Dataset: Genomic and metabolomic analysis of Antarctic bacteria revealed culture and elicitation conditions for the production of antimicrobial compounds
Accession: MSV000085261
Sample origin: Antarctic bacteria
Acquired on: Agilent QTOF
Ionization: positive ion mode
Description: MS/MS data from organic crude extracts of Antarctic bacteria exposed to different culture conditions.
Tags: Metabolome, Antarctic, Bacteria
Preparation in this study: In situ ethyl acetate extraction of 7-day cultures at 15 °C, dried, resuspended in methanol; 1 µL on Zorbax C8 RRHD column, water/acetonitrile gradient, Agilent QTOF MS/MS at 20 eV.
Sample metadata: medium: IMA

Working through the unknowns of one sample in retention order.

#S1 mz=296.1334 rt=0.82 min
++++ [50-100%] | 120.042,121.048 [C4H9O4+],122.057
+++ [15-50%] | 54.021,71.010,71.059 [C3H7N2+],93.029,108.043 [C6H6NO+],123.061,164.092 [C7H10N5+ from *n1cnc2c(N(C)C)ncnc21]
++ [4-15%] | 82.041,93.046 [C5H5N2+],96.006,97.934,107.083,119.029,121.072,148.061
[M+H]+ of C12H17N5O4, probably N6,N6-Dimethyladenosine, CN(C)c1ncnc2c1ncn2C1OC(CO)C(O)C1O.
Ranked candidates for C12H17N5O4 [M+H]+: N6,N6-Dimethyladenosine, CN(C)c1ncnc2c1ncn2C1OC(CO)C(O)C1O (0.79); something else (0.21)

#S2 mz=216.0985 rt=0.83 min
++++ [50-100%] | 77.039 [C6H5+],130.065 [C9H8N+ (loss of C2H7NaO2)]
+++ [15-50%] | 51.022,65.036,102.044,103.052
++ [4-15%] | 53.037,54.040,72.998,78.045,79.038,89.034,101.032,102.031 [C5H5NNa+],104.046 [C5H7NNa+],115.048,128.046 [C7H7NNa+ (loss of C4H8O2)],152.044
Ion C11H15NNaO2+, likely [M+Na]+ of C11H15NO2; structure open. Another ion of the same compound would help confirm this.

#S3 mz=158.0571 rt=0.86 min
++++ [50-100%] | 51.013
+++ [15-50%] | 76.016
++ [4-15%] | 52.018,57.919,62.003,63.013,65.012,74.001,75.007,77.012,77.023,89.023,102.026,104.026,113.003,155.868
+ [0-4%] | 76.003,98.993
Best ion formula, uncertain: C8H9NNaO+. Another ion of the same compound would help confirm this. Much of the strong signal is not assigned to this ion.
